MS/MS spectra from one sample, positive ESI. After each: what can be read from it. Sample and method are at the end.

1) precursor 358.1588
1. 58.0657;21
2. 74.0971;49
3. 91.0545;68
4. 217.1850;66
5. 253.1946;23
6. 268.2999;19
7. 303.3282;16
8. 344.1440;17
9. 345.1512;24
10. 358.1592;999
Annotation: Fragments with one fitting formula: 91.0545 C7H7+, 58.0657 C3H8N+. Possible markers: 91.0545 (benzyl or tropylium). No formula scored well. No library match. Retention time: 10.8 min.

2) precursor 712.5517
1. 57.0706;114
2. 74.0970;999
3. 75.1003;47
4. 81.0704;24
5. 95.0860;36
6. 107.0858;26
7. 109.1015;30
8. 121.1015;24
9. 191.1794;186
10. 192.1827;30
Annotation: Fragments with one fitting formula: 74.0970 C4H12N+. Formula candidates: C44H74NO6+ (score 0.42, explains 77%). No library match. Retention time: 10.8 min.

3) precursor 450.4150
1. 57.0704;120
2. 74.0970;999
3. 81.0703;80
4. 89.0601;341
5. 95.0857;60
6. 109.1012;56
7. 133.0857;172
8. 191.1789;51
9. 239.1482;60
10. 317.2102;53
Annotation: Ion formula C25H56NO5+; adduct and structure open. This scan alone may not settle the call. Retention time: 10.9 min.
Annotated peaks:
  191.1789: C14H23+
  109.1012: C8H13+
  95.0857: C7H11+
  81.0703: C6H9+
  57.0704: C4H9+

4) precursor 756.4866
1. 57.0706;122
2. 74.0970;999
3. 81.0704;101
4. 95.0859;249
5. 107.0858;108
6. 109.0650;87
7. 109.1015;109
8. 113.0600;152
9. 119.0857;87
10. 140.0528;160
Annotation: Fragments with one fitting formula: 119.0857 C9H11+, 113.0600 C6H9O2+, 109.1015 C8H13+, 109.0650 C7H9O+, 107.0858 C8H11+, 95.0859 C7H11+, 81.0704 C6H9+, 74.0970 C4H12N+. No formula scored well. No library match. Retention time: 10.9 min.

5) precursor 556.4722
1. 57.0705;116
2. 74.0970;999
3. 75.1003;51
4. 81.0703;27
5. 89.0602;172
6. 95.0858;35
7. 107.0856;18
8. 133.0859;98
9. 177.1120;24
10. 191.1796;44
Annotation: Formula candidates: C36H62NO3+ (score 0.78, explains 81%). The first would be C36H61NO3 as [M+H]+. Under C36H62NO3+: fragments: 191.1796 C14H23+, 74.0970 C4H12N+, 57.0705 C4H9+. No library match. Retention time: 10.9 min.

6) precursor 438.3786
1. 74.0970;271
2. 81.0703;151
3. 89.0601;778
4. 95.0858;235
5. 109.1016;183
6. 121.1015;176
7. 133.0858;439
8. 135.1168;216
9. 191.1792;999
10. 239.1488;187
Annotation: Tentative composition C23H52NO6+. Retention time: 10.9 min.
Annotated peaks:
  239.1488: C10H23O6+ (C13H29N lost)
  191.1792: C14H23+
  109.1016: C8H13+
  95.0858: C7H11+
  81.0703: C6H9+

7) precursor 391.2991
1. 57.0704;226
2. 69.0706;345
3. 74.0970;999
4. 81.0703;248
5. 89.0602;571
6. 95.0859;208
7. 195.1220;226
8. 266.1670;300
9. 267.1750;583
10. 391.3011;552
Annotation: Tentative composition C28H39O+. Another ion of the same compound would help confirm this. Retention time: 10.9 min.
Annotated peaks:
  391.3011: C28H39O+ (precursor)
  267.1750: C19H23O+ (C9H16 lost)
  266.1670: C19H22O+•
  95.0859: C7H11+
  81.0703: C6H9+
  69.0706: C5H9+
  57.0704: C4H9+

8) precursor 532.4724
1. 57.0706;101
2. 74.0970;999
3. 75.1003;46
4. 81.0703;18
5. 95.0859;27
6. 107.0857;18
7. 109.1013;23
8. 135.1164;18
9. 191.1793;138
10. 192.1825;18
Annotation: Tentative composition C34H62NO3+. This scan alone may not settle the call. Retention time: 10.9 min.
Annotated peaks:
  191.1793: C14H23+
  57.0706: C4H9+

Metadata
Source given for the study: environmental samples
Mass spectrometer: Q Exactive HF
Preparation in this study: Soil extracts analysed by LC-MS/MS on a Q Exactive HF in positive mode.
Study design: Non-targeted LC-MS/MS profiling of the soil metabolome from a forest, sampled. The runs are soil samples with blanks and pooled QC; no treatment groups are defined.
Material: forest soil
Method: positive mode LC-MS/MS, Q Exactive HF
Setting: forest
Data set: Tuebingen Forest Soil Meta-Metabolome
Accession: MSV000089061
